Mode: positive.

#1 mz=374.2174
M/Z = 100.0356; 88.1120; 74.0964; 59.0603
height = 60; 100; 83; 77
Tentative composition C18H32NO7+. A better scan would help confirm this. Estimated probability 0.80. The spectrum may be mixed. Eluted at 26.9 min. CE 30.
Annotated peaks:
  m/z 74.0964 C4H12N+
  m/z 88.1120 C5H14N+

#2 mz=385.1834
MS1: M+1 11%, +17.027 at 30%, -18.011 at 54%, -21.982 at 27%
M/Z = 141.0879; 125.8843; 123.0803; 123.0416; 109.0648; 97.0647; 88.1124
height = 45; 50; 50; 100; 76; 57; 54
Ion C17H30NaO8+, likely [M+Na]+ of C17H30O8; structure open. Another ion of the same compound would help confirm this. Estimated probability 0.84. Eluted at 26.9 min. CE 30.
Annotated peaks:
  m/z 97.0647 C6H9O+
  m/z 109.0648 C7H9O+
  m/z 123.0416 C5H8NaO2+
  m/z 123.0803 C8H11O+
  m/z 141.0879 C6H14NaO2+

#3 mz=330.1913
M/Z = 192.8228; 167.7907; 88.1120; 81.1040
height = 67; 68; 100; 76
Tentative composition C16H28NO6+. A better scan would help confirm this. Some main peaks are unassigned, so the spectrum may be mixed. The spectrum may be mixed. Eluted at 26.9 min. CE 30.

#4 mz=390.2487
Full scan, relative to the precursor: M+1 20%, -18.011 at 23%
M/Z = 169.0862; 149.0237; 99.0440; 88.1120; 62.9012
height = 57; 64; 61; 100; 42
Tentative composition C19H36NO7+. A better scan would help confirm this. Estimated probability 0.77. Eluted at 26.9 min. CE 30.
Annotated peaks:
  m/z 88.1120 C5H14N+
  m/z 99.0440 C5H7O2+
  m/z 149.0237 C8H5O3+
  m/z 169.0862 C9H13O3+

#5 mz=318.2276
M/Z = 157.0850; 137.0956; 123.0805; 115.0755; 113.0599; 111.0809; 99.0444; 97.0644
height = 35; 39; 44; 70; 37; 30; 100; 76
Tentative composition C16H32NO5+. Estimated probability 0.83. The spectrum may be mixed. Eluted at 26.9 min. CE 30.
Annotated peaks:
  m/z 97.0644 C6H9O+
  m/z 99.0444 C5H7O2+
  m/z 111.0809 C7H11O+
  m/z 113.0599 C6H9O2+
  m/z 115.0755 C6H11O2+
  m/z 123.0805 C8H11O+
  m/z 137.0956 C9H13O+
  m/z 157.0850 C8H13O3+

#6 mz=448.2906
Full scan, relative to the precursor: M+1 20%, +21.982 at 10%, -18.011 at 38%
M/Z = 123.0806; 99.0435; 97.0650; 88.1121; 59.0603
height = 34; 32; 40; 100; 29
Tentative composition C22H42NO8+. Estimated probability 0.51. Eluted at 26.9 min. CE 30.
Annotated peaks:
  m/z 88.1121 C5H14N+
  m/z 97.0650 C6H9O+
  m/z 99.0435 C5H7O2+
  m/z 123.0806 C8H11O+

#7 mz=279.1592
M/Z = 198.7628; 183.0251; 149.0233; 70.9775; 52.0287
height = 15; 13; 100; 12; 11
Tentative composition C16H23O4+. Estimated probability 0.68. The spectrum may be mixed. Eluted at 26.9 min. CE 30.
Ranked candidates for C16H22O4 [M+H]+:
  Diisobutyl phthalate, CC(C)COC(=O)c1ccccc1C(=O)OCC(C)C, p=26%
  not listed, p=74%
Annotated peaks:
  m/z 149.0233 C8H5O3+

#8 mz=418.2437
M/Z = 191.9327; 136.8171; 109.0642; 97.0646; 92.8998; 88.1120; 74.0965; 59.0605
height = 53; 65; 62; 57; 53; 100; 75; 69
Tentative composition C20H36NO8+. Another ion of the same compound would help confirm this. Estimated probability 0.59. The spectrum may be mixed. Eluted at 26.9 min. CE 30.
Annotated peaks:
  m/z 74.0965 C4H12N+
  m/z 88.1120 C5H14N+
  m/z 97.0646 C6H9O+
  m/z 109.0642 C7H9O+

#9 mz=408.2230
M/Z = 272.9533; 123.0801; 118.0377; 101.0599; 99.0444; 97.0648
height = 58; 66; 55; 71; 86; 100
Tentative composition C18H34NO9+. Another ion of the same compound would help confirm this. Estimated probability 0.71. The spectrum may be mixed. Eluted at 26.9 min. CE 30.
Annotated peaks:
  m/z 97.0648 C6H9O+
  m/z 99.0444 C5H7O2+
  m/z 101.0599 C5H9O2+
  m/z 123.0801 C8H11O+

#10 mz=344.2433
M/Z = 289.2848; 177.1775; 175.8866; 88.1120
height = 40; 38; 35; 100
Tentative composition C18H34NO5+. A better scan would help confirm this. Some main peaks are unassigned, so the spectrum may be mixed. The spectrum may be mixed. Eluted at 26.9 min. CE 30.

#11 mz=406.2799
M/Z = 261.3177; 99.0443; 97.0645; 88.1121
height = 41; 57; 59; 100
Tentative composition C20H40NO7+. Estimated probability 0.77. The spectrum may be mixed. Eluted at 26.9 min. CE 30.
Annotated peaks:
  m/z 88.1121 C5H14N+
  m/z 97.0645 C6H9O+
  m/z 99.0443 C5H7O2+

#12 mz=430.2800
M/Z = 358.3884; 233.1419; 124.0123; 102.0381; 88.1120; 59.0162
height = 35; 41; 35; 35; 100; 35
Tentative composition C22H40NO7+. Another ion of the same compound would help confirm this. The spectrum may be mixed. Eluted at 26.9 min. CE 30.

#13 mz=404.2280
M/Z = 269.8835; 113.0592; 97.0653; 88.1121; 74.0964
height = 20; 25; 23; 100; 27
Tentative composition C19H34NO8+. Another ion of the same compound would help confirm this. Estimated probability 0.74. The spectrum may be mixed. Eluted at 26.9 min. CE 30.
Annotated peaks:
  m/z 74.0964 C4H12N+
  m/z 88.1121 C5H14N+
  m/z 97.0653 C6H9O+
  m/z 113.0592 C6H9O2+

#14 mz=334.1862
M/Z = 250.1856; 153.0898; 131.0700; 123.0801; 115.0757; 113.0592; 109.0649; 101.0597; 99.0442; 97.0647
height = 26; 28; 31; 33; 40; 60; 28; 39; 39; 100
Ion C15H28NO7+, likely [M+NH4]+ of C15H24O7; structure open. Estimated probability 0.78. The spectrum may be mixed. Eluted at 26.9 min. CE 30.
Annotated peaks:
  m/z 97.0647 C6H9O+
  m/z 99.0442 C5H7O2+
  m/z 101.0597 C5H9O2+
  m/z 109.0649 C7H9O+
  m/z 113.0592 C6H9O2+
  m/z 115.0757 C6H11O2+
  m/z 123.0801 C8H11O+
  m/z 131.0700 C6H11O3+
  m/z 153.0898 C9H13O2+

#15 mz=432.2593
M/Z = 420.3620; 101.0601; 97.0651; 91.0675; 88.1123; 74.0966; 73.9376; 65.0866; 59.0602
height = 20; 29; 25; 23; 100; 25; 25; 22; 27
By mass alone: 88.1123 C5H14N+, 74.0966 C4H12N+, 59.0602 C2H7N2+. The spectrum may be mixed. Eluted at 26.9 min. CE 30.

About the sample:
Organism: Caenorhabditis elegans
Instrument: Thermo Orbitrap ID-X Tribrid
Run details: material: whole worms (day 1 adults); method: positive mode lipidomics, C18; medium: NGM plates with OP50, 51 mM NaCl; genotype: osm-8(dr170) mutant; time: day 1 adult; sample source: C.Elegans tissue
Data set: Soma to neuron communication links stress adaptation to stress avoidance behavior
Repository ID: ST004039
